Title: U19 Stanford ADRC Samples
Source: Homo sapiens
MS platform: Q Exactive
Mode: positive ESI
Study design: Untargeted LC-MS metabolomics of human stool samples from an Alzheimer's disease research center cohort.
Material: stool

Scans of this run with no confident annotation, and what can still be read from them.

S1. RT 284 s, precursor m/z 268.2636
- picco 55.0548 int. 196 "C4H7+"
- picco 57.0704 int. 242 "C4H9+"
- picco 60.0449 int. 182 "C2H6NO+"
- picco 61.0402 int. 89
- picco 69.0702 int. 449 "C5H9+"
- picco 71.0860 int. 146 "C5H11+"
- picco 73.0399 int. 427
- picco 81.0702 int. 136 "C6H9+"
- picco 83.0857 int. 458 "C6H11+"
- picco 85.1014 int. 91 "C6H13+"
- picco 90.9768 int. 102
- picco 95.0858 int. 135 "C7H11+"
- picco 97.1012 int. 295 "C7H13+"
- picco 109.1015 int. 158 "C8H13+"
- picco 111.1169 int. 200 "C8H15+"
- picco 226.2530 int. 330 "C15H32N+ (C2H2O lost)"
- picco 251.2013 int. 92
- picco 268.2637 int. 999 "C17H34NO+ (precursor)"
Result: The ion is C17H34NO+. A better scan would help confirm this.
Ranked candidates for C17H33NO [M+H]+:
N-[(E)-pentadec-2-enyl]acetamide, CCCCCCCCCCCCC=CCNC(C)=O 0.11
something else 0.89

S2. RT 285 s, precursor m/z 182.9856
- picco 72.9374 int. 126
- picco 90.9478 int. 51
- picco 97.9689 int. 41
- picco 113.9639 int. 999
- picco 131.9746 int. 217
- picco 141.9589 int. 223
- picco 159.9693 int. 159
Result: Reads as inorganic or metal-containing ion.

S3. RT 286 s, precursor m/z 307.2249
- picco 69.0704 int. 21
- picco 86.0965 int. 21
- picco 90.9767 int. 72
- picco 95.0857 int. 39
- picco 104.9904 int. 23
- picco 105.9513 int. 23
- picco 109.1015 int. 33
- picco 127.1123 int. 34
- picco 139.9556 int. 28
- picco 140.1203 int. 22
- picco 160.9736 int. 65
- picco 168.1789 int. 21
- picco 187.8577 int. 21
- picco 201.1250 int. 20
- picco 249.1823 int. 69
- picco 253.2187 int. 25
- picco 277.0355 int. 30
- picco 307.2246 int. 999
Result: Fragments with one fitting formula: 127.1123 C8H15O+, 109.1015 C8H13+, 95.0857 C7H11+, 86.0965 C5H12N+, 69.0704 C5H9+. Often a marker: 86.0965 (leucine or isoleucine immonium); isomers are possible.

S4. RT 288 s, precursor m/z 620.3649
- picco 55.0548 int. 61 "C4H7+"
- picco 83.0857 int. 86 "C6H11+"
- picco 97.1013 int. 404 "C7H13+"
- picco 107.0856 int. 94 "C8H11+"
- picco 125.0964 int. 567 "C8H13O+"
- picco 143.1069 int. 68 "C8H15O2+"
- picco 153.0912 int. 149 "C9H13O2+"
- picco 171.1018 int. 186 "C9H15O3+"
- picco 189.1125 int. 349 "C9H17O4+"
- picco 213.1128 int. 56 "C11H17O4+"
- picco 227.1280 int. 999 "C12H19O4+"
- picco 228.1315 int. 132
- picco 241.1439 int. 61 "C13H21O4+"
- picco 245.1382 int. 96 "C12H21O5+"
- picco 397.2224 int. 278 "C21H33O7+"
- picco 398.2260 int. 64
- picco 415.2328 int. 396 "C21H35O8+"
- picco 416.2364 int. 99
Result: Tentative composition C30H54NO12+.

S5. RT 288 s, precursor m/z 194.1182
- picco 58.0656 int. 160 "C3H8N+"
- picco 73.0287 int. 40 "C3H5O2+"
- picco 89.0598 int. 255
- picco 91.8909 int. 39
- picco 107.0491 int. 33 "C7H7O+ (C4H9NO lost)"
- picco 109.9588 int. 27
- picco 126.9721 int. 29
- picco 130.0171 int. 103
- picco 131.9512 int. 35
- picco 133.0862 int. 87
- picco 135.0443 int. 533 "C8H7O2+ (C3H9N lost)"
- picco 135.1172 int. 214 "C10H15+ (CHNO2 lost)"
- picco 136.0477 int. 45
- picco 137.0965 int. 26 "C9H13O+ (C2H3NO lost)"
- picco 149.9616 int. 45
- picco 154.1230 int. 57
- picco 172.9776 int. 38
- picco 194.1181 int. 999 "C11H16NO2+ (precursor)"
Result: Tentative composition C11H16NO2+.
Ranked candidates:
(3-carboxyphenyl)methyl-trimethylazanium, C[N+](C)(C)Cc1cccc(C(=O)O)c1 as [M]+ 0.30
(4-carboxyphenyl)methyl-trimethylazanium, C[N+](C)(C)Cc1ccc(C(=O)O)cc1 as [M]+ 0.17
1,3-Benzodioxolylbutanamine, CCC(N)Cc1ccc2c(c1)OCO2 as [M+H]+ 0.07
something else 0.46

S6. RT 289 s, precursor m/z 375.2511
- picco 69.0702 int. 14 "C5H9+"
- picco 81.0701 int. 17 "C6H9+"
- picco 90.9766 int. 41
- picco 91.8905 int. 14
- picco 93.0698 int. 17 "C7H9+"
- picco 95.0856 int. 24 "C7H11+"
- picco 105.0337 int. 19 "C7H5O+"
- picco 107.0858 int. 20 "C8H11+"
- picco 109.0648 int. 17 "C7H9O+"
- picco 149.0604 int. 21 "C9H9O2+"
- picco 163.0755 int. 87 "C10H11O2+"
- picco 190.8485 int. 13
- picco 227.7849 int. 18
- picco 278.7193 int. 13
- picco 315.2298 int. 196 "C19H32NaO2+ (C2H4O2 lost)"
- picco 331.1928 int. 14
- picco 340.0364 int. 16
- picco 375.2507 int. 999 "C21H36NaO4+ (precursor)"
Result: Tentative composition C21H36NaO4+.
Ranked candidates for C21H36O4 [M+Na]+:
CC(=O)OC(C)CC1C(C)(OC(C)=O)CCC2C(C)(C)CCCC21C 0.05
C=C1CCC2C(C)(C)CCCC2(C)C1CCC(C)(O)C(O)C(=O)OC 0.04
C=CCC(CC(C)CCC1OC1(C)C(O)CC(=C)C(C)C)OC(C)=O 0.03
something else 0.88

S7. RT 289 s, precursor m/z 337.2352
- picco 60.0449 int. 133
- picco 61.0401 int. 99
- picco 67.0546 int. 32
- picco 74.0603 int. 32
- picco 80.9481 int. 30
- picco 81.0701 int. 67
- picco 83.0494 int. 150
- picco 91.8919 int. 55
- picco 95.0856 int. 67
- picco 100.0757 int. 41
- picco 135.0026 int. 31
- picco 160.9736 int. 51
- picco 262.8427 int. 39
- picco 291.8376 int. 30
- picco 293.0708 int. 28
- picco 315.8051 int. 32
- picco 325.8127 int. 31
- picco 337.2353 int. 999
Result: Tentative composition C18H34NaO4+. A better scan would help confirm this.

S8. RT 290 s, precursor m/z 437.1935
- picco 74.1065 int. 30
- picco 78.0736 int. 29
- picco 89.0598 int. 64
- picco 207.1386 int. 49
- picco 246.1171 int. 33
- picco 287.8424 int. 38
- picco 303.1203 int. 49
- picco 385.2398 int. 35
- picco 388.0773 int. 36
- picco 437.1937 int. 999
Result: Tentative composition C24H30NaO6+.
